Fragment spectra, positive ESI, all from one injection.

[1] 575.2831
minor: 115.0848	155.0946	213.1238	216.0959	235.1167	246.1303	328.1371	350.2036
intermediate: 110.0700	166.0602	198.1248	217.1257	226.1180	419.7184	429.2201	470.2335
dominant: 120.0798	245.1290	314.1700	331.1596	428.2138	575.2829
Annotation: Likely NC(=O)CCC(NC(=O)C1CCCN1C(=O)C1CCCN1C(=O)C(N)Cc1ccccc1)C(=O)NC(CO)C(=O)O or a close isomer (C27H38N6O8, [M+H]+). Likely class: Polypeptides. This scan alone may not settle the call. Estimated probability 0.74. Retention 1.8 min.
Chance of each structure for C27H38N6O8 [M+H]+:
- NC(=O)CCC(NC(=O)C1CCCN1C(=O)C1CCCN1C(=O)C(N)Cc1ccccc1)C(=O)NC(CO)C(=O)O 74%
- none of these 26%
Peaks:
- 166.0602 = C7H8N3O2+
- 213.1238 = C10H17N2O3+
- 216.0959 = C6H12N6O3+•
- 226.1180 = C10H16N3O3+
- 235.1167 = C10H19O6+
- 245.1290 = C14H17N2O2+
- 314.1700 = C14H24N3O5+
- 331.1596 = C13H23N4O6+
- 350.2036 = C13H28N5O6+
- 428.2138 = C18H30N5O7+
- 575.2829 = precursor

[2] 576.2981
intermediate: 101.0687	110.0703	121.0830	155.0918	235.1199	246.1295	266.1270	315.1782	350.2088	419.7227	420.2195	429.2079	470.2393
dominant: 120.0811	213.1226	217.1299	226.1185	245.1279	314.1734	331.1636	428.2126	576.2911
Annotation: Low-mass fragments fit 155.0918 C6H11N4O+, 110.0703 C5H8N3+. Retention 1.8 min.

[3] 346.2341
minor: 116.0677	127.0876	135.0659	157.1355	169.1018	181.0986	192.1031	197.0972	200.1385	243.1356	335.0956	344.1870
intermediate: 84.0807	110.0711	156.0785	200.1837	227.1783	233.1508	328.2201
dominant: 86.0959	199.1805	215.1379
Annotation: Likely formula C16H31N3O5 ([M+H]+, ion C16H32N3O5+). Estimated probability 0.70. Retention 1.8 min.
Chance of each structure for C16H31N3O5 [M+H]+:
- Ile-Ile-Thr, CCC(C)C(N)C(=O)NC(C(=O)NC(C(=O)O)C(C)O)C(C)CC 8%
- Leu-Leu-Thr, CC(C)CC(N)C(=O)NC(CC(C)C)C(=O)NC(C(=O)O)C(C)O 6%
- Leu-Ile-Thr, CCC(C)C(NC(=O)C(N)CC(C)C)C(=O)NC(C(=O)O)C(C)O 4%
- CCC(C)C(NC(=O)C(N)CC(C)C)C(=O)NC(CCO)C(=O)O (in silico) 4%
- CC(C)CC(N)C(=O)NC(CC(C)C)C(=O)NC(CCO)C(=O)O (in silico) 3%
- none of these 75%
Peaks:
- 84.0807 = C5H10N+
- 86.0959 = C5H12N+
- 110.0711 = C5H8N3+
- 135.0659 = C5H11O4+
- 169.1018 = C13H13+
- 199.1805 = C11H23N2O+
- 200.1385 = C9H18N3O2+
- 215.1379 = C10H19N2O3+
- 233.1508 = C13H19N3O+•

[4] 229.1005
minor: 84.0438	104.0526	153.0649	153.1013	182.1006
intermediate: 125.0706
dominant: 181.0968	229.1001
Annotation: Tentatively cyclo(methionylpropyl), CSCCC1NC(=O)C2CCCN2C1=O or a related isomer (C10H16N2O2S, [M+H]+). Estimated probability 0.60. Retention 1.8 min.
Chance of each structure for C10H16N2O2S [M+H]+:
- cyclo(methionylpropyl), CSCCC1NC(=O)C2CCCN2C1=O 60%
- none of these 40%
Peaks:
- 125.0706 = C6H9N2O+
- 153.1013 = C8H13N2O+ (C2H4OS lost)
- 181.0968 = C9H13N2O2+ (CH4S lost)
- 229.1001 = precursor

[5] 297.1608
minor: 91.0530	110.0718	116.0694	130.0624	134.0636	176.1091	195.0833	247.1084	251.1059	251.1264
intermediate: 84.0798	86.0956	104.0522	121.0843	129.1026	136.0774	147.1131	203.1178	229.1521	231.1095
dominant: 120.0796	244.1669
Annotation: Likely formula C18H20N2O2 ([M+H]+, ion C18H21N2O2+). This scan alone may not settle the call. Estimated probability 0.77. Retention 1.8 min.
Peaks:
- 84.0798 = C5H10N+
- 86.0956 = C5H12N+
- 116.0694 = C5H10NO2+
- 129.1026 = C6H13N2O+
- 147.1131 = C6H15N2O2+
- 203.1178 = C12H15N2O+ (C6H6O lost)
- 251.1059 = C17H15O2+ (CH6N2 lost)

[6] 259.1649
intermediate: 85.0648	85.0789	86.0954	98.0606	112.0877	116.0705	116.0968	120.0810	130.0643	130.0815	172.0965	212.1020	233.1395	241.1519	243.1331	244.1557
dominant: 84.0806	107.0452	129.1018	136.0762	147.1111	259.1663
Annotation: Ion formula probably C12H23N2O4+. Likely class: Carboxylic acids and derivatives. Estimated probability 0.83. Retention 1.8 min.
Chance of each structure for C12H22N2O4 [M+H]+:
- N6-Cyclopentyloxycarbon-yl-lysine (Cyc), NC(CCCCNC(=O)OC1CCCC1)C(=O)O 12%
- NCCCCC(NC(=O)C1CCOCC1)C(=O)O (in silico) 4%
- none of these 84%
Peaks:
- 84.0806 = C5H10N+
- 85.0648 = C5H9O+
- 86.0954 = C5H12N+
- 98.0606 = C5H8NO+
- 107.0452 = C2H7N2O3+
- 116.0705 = C5H10NO2+
- 129.1018 = C6H13N2O+
- 130.0643 = C9H8N+
- 136.0762 = C8H10NO+
- 172.0965 = C8H14NO3+ (C4H9NO lost)
- 243.1331 = C11H19N2O4+ (CH4 lost)
- 259.1663 = precursor

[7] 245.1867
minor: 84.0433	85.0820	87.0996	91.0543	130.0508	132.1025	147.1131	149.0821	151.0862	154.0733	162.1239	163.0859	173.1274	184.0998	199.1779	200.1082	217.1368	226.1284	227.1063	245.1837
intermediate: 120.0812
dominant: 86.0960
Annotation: Likely formula C12H24N2O3 ([M+H]+, ion C12H25N2O3+). Likely class: Carboxylic acids and derivatives. This scan alone may not settle the call. Estimated probability 0.72. Retention 1.8 min.
Peaks:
- 86.0960 = C5H12N+
- 132.1025 = C6H14NO2+
- 147.1131 = C6H15N2O2+ (C6H10O lost)
- 173.1274 = C8H17N2O2+ (C4H8O lost)
- 245.1837 = precursor

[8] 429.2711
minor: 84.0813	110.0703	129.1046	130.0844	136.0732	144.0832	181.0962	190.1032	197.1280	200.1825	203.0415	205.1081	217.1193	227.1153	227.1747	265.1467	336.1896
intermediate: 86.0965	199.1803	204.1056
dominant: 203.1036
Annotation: Likely formula C20H36N4O6 ([M+H]+, ion C20H37N4O6+). Retention 1.9 min.

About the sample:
Study organism: Homo sapiens
MS platform: maXis
Material: culture supernatant
Method: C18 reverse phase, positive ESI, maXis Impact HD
Setting: anaerobic
Strain: Bacteroides finegoldii CL09T03C10
Medium: tryptic soy broth
Extract: SPE, 100% methanol elution
Data set: HMP cultures full set
Accession: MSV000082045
